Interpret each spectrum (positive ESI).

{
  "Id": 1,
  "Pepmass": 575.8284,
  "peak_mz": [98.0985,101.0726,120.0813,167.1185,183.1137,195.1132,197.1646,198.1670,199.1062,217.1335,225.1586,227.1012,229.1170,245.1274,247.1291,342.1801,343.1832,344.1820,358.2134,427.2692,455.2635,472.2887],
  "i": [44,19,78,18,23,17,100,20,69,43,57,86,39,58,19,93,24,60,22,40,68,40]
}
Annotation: Small ions: 101.0726 C4H9N2O+, 98.0985 C6H12N+. Formula: undetermined. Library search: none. RT = 347 s

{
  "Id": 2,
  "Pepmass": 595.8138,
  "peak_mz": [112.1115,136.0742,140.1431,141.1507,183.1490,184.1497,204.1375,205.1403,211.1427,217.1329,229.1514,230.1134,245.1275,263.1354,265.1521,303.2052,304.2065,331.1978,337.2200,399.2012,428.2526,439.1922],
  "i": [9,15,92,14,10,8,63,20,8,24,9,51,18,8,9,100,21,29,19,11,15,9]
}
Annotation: Small ions: 140.1431 C9H18N+, 112.1115 C7H14N+. Formula: undetermined. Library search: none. RT = 349 s

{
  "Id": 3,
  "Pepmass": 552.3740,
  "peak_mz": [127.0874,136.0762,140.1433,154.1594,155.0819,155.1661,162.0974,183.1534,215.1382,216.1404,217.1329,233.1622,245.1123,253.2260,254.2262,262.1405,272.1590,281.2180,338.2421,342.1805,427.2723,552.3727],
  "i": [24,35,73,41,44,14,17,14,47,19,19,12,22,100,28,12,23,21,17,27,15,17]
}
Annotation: Small ions: 154.1594 C10H20N+, 140.1433 C9H18N+. Formula: undetermined. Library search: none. RT = 350 s

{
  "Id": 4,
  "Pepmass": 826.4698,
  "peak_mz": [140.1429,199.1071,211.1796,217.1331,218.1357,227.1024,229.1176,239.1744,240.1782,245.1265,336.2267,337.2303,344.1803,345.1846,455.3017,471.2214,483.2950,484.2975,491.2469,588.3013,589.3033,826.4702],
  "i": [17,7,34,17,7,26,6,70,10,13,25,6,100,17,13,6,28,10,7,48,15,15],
  "ion": ["C9H18N+","","","C13H17N2O+","","","","","","","","","","","","","","","","","","C42H64N7O10+ precursor"]
}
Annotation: Likely formula C42H63N7O10 ([M+H]+, ion C42H64N7O10+). Class: Carboxylic acids and derivatives. RT = 352 s

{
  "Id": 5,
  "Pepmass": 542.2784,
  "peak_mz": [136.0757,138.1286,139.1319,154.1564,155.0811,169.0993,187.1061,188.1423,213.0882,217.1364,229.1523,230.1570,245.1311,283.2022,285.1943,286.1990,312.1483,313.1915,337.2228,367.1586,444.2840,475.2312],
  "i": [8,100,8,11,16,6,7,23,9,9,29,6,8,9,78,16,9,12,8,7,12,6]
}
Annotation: Small ions: 138.1286 C9H16N+. Formula: undetermined. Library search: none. RT = 352 s

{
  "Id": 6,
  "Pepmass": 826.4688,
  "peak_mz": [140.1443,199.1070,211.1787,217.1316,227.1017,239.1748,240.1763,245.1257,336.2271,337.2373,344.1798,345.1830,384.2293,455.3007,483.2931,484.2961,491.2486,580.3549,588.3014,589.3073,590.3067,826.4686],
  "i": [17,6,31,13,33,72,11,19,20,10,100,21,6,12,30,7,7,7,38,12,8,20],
  "ion": ["C9H18N+","","","C8H17N4O3+","","","","C9H17N4O4+","","","","","","","","","","","","","","C42H64N7O10+ precursor"]
}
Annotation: Likely formula C42H63N7O10 ([M+H]+, ion C42H64N7O10+). Class: Carboxylic acids and derivatives. RT = 354 s

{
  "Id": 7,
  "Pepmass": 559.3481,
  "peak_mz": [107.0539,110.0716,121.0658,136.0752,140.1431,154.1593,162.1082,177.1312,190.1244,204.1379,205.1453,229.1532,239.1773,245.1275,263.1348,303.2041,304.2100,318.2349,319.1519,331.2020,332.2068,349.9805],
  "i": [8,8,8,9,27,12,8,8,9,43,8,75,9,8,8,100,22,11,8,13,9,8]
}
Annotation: Small ions: 154.1593 C10H20N+, 140.1431 C9H18N+. Formula: undetermined. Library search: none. RT = 355 s

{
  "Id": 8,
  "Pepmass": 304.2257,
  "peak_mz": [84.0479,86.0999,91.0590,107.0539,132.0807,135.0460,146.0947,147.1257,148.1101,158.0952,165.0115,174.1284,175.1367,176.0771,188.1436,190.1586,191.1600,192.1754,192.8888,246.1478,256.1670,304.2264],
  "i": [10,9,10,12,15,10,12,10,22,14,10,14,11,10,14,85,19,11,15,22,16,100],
  "ion": ["","","","","C9H10N+","C8H7O2+","","","","C11H12N+","","C12H16N+","","","C13H18N+","C13H20N+","","C13H22N+","","C15H20NO2+ (loss of C4H10)","","C19H30NO2+ precursor"]
}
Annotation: Tentative composition C19H30NO2+. RT = 357 s.
Ranked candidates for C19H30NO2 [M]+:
  pentapiperium metilsulfate, CCC(C)C(C(=O)OC1CC[N+](C)(C)CC1)c1ccccc1: 24%
  none of these: 76%

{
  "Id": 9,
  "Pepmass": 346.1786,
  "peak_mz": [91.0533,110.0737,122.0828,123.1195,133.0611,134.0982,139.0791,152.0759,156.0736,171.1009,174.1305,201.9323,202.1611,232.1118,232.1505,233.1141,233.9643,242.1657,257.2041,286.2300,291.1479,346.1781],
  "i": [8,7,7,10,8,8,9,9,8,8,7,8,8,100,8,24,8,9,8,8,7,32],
  "ion": ["C7H7+","","","","","C9H12N+","","","","","","","","C17H14N+","","","","","","","","C23H24NO2+ precursor"]
}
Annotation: Tentative composition C23H24NO2+. This scan alone may not settle the call. RT = 358 s

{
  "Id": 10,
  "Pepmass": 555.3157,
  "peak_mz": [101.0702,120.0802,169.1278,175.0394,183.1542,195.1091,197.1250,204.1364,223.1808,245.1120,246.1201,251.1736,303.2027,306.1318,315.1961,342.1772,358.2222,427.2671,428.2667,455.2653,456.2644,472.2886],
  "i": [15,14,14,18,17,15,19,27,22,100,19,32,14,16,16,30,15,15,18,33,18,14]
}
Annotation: Small ions: 101.0702 C4H9N2O+. Formula: undetermined. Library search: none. RT = 359 s

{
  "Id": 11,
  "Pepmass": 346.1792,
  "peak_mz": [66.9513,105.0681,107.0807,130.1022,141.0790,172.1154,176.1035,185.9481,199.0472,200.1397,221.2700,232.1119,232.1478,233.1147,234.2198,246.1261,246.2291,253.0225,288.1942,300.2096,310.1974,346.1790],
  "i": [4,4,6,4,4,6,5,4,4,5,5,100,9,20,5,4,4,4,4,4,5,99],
  "ion": ["","","","","","","","","","","","C17H14N+","","","","C18H16N+","","","","","","C23H24NO2+ precursor"]
}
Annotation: Tentative composition C23H24NO2+. This scan alone may not settle the call. RT = 363 s

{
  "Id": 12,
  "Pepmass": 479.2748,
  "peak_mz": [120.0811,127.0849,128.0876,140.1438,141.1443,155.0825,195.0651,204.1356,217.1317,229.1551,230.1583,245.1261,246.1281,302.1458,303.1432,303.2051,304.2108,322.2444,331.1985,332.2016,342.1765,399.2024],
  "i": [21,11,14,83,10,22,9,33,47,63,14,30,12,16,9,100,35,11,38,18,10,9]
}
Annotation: Small ions: 140.1438 C9H18N+. Formula: undetermined. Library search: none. RT = 365 s

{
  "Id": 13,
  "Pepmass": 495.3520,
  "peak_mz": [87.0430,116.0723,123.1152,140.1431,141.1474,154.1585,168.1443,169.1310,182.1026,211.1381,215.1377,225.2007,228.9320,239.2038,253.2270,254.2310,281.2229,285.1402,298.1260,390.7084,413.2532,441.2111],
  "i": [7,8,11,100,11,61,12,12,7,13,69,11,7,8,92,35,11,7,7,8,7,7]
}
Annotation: Small ions: 154.1585 C10H20N+, 140.1431 C9H18N+, 116.0723 C5H10NO2+, 87.0430 C4H7O2+. Formula: undetermined. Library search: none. RT = 366 s

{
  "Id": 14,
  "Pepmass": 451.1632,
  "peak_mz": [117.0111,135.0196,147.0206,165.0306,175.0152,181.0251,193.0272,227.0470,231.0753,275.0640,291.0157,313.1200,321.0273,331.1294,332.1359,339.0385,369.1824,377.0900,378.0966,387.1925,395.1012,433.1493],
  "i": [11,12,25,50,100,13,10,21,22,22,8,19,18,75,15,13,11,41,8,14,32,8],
  "ion": ["","C4H8O3P+","C5H8O3P+","C5H10O4P+","C6H8O4P+","C5H10O5P+","","C10H12O4P+","","","","C15H22O5P+","C11H15O7P2+","","","C11H17O8P2+","C19H30O5P+ (loss of H3O3P)","C15H23O7P2+ (loss of C4H10O)","","","C15H25O8P2+ (loss of C4H8)",""]
}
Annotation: Tentative composition C19H33O8P2+. RT = 370 s

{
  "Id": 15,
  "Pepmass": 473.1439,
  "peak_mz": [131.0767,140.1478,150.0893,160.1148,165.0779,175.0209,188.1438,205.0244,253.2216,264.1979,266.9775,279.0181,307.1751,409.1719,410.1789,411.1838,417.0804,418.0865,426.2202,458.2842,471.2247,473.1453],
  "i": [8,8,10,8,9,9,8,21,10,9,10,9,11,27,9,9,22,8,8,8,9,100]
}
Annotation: Neutral losses: C4H8 to 417.0804. Formula: undetermined. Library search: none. RT = 370 s

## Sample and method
Sample origin: Staphylococcus aureus
Instrument: maxis
Preparation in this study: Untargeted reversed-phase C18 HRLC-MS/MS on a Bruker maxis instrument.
Medium: RPMI
Project: UCSD U01 iARM Preliminary Metabolomics Untargeted RP-C18
